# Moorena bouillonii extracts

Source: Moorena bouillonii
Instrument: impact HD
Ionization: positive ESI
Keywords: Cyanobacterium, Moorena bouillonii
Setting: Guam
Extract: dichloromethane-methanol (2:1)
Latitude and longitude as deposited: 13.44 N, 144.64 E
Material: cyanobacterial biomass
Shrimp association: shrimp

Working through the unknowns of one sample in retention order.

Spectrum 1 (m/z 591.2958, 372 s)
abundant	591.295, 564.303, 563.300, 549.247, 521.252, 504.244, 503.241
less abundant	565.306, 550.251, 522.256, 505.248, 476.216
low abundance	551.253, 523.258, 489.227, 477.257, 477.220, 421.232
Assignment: Losses from the precursor: CO to 563.300, C3H6 to 549.247. Formula: undetermined. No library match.

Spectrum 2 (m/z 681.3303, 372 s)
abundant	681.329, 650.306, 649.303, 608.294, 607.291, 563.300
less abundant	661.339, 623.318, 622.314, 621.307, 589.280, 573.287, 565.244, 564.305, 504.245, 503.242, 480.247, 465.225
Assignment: Losses from the precursor: CH4O to 649.303, C2H4O2 to 621.307. Formula: undetermined. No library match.

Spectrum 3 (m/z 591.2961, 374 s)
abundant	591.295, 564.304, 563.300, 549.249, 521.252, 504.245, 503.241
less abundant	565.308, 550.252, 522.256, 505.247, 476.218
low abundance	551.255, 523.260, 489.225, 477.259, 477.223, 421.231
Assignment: Losses from the precursor: CO to 563.300, C3H6 to 549.249. Formula: undetermined. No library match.

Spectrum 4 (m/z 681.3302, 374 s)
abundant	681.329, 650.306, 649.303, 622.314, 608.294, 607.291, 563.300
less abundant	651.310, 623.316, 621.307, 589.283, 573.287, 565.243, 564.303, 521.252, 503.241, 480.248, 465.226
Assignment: Losses from the precursor: CH4O to 649.303, C2H4O2 to 621.307. Formula: undetermined. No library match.

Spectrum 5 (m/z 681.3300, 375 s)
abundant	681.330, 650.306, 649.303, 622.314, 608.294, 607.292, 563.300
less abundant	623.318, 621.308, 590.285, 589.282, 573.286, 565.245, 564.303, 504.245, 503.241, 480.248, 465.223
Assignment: Losses from the precursor: CH4O to 649.303, C2H4O2 to 621.308. Formula: undetermined. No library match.

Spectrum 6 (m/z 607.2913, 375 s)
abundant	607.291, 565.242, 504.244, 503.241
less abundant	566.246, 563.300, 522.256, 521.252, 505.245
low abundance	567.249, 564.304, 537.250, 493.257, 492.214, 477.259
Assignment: Losses from the precursor: C3H6 to 565.242, CO2 to 563.300. Formula: undetermined. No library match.

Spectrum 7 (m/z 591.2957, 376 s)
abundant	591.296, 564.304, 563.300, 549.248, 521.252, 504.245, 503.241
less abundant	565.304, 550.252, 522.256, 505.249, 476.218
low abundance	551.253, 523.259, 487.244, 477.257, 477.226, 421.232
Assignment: Losses from the precursor: CO to 563.300, C3H6 to 549.248. Formula: undetermined. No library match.

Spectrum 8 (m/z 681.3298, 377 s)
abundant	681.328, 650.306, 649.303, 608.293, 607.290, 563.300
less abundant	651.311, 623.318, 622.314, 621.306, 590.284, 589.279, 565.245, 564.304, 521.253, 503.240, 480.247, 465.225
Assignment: Losses from the precursor: CH4O to 649.303, C2H4O2 to 621.306. Formula: undetermined. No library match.

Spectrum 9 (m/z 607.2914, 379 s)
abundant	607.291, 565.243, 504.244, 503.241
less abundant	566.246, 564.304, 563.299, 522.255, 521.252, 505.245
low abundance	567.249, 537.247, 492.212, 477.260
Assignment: Losses from the precursor: C3H6 to 565.243, CO2 to 563.299. Formula: undetermined. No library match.

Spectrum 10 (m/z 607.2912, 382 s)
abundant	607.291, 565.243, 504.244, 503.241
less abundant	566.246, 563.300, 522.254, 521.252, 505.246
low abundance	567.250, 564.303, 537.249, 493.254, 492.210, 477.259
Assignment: Losses from the precursor: C3H6 to 565.243, CO2 to 563.300. Formula: undetermined. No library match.

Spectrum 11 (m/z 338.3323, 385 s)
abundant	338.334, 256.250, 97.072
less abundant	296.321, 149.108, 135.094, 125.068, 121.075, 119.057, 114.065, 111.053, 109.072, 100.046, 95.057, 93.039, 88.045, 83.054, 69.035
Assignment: Losses from the precursor: C2H2O to 296.321. By mass alone: 121.075 C7H9N2+. Formula: undetermined. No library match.

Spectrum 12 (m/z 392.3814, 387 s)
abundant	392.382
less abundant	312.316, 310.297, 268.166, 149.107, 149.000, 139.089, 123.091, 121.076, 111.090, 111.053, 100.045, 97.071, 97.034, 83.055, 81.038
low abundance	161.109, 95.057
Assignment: By mass alone: 149.107 C9H13N2+, 121.076 C7H9N2+. Formula: undetermined. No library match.

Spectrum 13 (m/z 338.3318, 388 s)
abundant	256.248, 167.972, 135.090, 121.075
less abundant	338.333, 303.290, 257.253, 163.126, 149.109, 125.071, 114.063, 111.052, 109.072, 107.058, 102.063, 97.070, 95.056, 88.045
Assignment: By mass alone: 125.071 C6H9N2O+. Formula: undetermined. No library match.

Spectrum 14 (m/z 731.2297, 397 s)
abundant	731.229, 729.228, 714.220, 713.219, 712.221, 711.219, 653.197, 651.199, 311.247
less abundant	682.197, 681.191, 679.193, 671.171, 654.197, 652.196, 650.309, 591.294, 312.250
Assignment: Losses from the precursor: H2O to 713.219. Candidate ion formulas, none certain: C32H38F3N2O14+ 0.10. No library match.

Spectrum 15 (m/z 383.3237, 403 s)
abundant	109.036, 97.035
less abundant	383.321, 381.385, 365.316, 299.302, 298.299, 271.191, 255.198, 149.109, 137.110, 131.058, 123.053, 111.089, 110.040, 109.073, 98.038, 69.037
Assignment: Formula: undetermined. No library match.

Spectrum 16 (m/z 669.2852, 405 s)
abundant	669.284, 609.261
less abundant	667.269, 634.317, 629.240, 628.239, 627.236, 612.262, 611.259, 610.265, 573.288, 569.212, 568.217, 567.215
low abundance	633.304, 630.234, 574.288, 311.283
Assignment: Losses from the precursor: C3H6 to 627.236, C2H4O2 to 609.261. Formula: undetermined. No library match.

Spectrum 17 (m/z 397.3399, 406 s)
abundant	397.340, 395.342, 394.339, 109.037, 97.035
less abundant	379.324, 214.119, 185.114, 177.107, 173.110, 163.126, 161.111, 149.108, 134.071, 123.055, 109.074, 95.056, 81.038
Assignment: By mass alone: 134.071 C7H8N3+. Formula: undetermined. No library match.

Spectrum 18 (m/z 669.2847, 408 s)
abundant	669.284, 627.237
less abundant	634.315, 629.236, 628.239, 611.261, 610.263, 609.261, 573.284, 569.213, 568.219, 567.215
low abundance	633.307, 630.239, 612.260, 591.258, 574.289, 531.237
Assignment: Losses from the precursor: HCl to 633.307, C3H6 to 627.237, C2H4O2 to 609.261. Formula: undetermined. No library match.

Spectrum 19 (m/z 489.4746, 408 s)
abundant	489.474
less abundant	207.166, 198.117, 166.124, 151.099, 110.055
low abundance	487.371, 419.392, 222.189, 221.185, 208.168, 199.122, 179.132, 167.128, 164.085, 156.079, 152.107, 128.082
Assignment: By mass alone: 152.107 C9H14NO+, 128.082 C5H10N3O+. Formula: undetermined. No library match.

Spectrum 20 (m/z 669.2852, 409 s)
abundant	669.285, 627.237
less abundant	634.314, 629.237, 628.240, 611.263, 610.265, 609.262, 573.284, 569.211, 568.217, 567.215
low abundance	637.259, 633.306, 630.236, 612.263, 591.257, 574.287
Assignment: Losses from the precursor: CH4O to 637.259, HCl to 633.306, C3H6 to 627.237, C2H4O2 to 609.262. Formula: undetermined. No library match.

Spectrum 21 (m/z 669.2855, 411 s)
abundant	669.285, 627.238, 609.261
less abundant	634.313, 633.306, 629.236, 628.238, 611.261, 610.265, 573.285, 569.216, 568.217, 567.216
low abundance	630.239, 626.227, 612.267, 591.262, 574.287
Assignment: Losses from the precursor: HCl to 633.306, C3H6 to 627.238. Formula: undetermined. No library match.

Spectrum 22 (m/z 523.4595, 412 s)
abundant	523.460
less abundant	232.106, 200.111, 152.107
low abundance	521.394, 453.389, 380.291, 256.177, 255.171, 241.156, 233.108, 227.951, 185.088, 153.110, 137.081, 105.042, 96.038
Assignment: By mass alone: 152.107 C9H14NO+, 137.081 C5H13O4+. Formula: undetermined. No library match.

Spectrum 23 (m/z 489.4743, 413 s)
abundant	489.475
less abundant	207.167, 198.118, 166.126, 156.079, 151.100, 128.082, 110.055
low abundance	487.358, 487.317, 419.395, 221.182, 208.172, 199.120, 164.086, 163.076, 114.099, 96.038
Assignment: By mass alone: 128.082 C5H10N3O+. Formula: undetermined. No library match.

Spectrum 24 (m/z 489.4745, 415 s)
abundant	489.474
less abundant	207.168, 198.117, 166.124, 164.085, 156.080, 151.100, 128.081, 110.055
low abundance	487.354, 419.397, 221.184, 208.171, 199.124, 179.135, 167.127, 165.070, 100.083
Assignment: By mass alone: 156.080 C11H10N+, 128.081 C5H10N3O+. Formula: undetermined. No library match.

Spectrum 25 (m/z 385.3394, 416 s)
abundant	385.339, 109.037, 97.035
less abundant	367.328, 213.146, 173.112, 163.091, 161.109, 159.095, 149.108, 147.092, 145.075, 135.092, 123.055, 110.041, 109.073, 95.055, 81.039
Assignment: Losses from the precursor: H2O to 367.328. By mass alone: 149.108 C9H13N2+, 147.092 C9H11N2+, 135.092 C8H11N2+. Formula: undetermined. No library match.
